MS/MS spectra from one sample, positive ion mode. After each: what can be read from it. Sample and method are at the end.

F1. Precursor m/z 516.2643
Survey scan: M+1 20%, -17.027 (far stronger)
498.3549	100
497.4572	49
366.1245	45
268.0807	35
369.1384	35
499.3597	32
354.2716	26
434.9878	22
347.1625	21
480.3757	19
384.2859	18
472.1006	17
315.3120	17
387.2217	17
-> Precursor loses C5H7NO3 to 387.2217. Retention 39.2 min. Collision energy 35.

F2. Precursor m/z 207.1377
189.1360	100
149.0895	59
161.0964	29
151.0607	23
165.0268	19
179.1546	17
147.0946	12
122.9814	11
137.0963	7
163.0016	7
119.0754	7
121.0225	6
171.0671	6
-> Fragments with one fitting formula: 137.0963 C9H13O+. The spectrum may be mixed. Retention 39.0 min. Collision energy 35.

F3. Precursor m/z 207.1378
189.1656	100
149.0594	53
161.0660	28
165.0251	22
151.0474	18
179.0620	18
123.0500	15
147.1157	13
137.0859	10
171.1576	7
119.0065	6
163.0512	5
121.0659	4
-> Tentative composition C13H19O2+. Much of the strong signal is not assigned to this ion. Retention 39.0 min. Collision energy 35.

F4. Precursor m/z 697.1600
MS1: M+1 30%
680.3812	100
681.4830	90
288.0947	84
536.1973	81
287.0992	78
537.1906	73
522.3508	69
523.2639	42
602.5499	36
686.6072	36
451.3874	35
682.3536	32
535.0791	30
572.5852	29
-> Tentative composition C30H33O19+. A better scan would help confirm this. Much of the strong signal is not assigned to this ion. Retention 38.9 min. Collision energy 35.

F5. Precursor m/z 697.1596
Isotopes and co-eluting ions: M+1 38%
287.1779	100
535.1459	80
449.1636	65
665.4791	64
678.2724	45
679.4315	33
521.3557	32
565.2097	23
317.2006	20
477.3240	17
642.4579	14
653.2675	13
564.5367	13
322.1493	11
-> Formula candidates: C41H27F2N2O5S+ (40% of fragment height); C44H26FN2O4S+ (40% of fragment height). Retention 39.1 min. Collision energy 35.

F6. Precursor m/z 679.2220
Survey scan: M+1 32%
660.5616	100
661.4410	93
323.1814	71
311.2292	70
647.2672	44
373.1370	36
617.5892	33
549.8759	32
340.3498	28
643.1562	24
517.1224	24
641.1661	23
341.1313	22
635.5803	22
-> Tentative composition C30H40NaO16+. A better scan would help confirm this. Much of the strong signal is not assigned to this ion. Retention 39.2 min. Collision energy 35.

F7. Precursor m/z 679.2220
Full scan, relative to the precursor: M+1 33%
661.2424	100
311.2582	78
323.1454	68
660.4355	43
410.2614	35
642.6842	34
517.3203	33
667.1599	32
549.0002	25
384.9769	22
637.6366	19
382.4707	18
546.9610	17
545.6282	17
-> Tentative composition C30H40NaO16+. A better scan would help confirm this. Much of the strong signal is not assigned to this ion. Retention 39.2 min. Collision energy 35.

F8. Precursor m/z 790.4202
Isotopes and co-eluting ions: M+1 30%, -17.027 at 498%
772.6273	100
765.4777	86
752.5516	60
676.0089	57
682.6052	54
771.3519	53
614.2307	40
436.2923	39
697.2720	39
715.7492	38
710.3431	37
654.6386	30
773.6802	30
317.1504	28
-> Tentative composition C38H64NO16+. Another ion of the same compound would help confirm this. Much of the strong signal is not assigned to this ion. Retention 38.9 min. Collision energy 35.

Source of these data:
Listed for the study as a whole: Petroselinum crispum, blank sample
Instrument: LTQ-FT (Thermo Fisher Scientific)
Sample metadata: cultivar: Paramount; tissue: shoot; treatment: cultivation shelf grown; organism: Petroselinum crispum
Project: LC-MS analysis of parsley
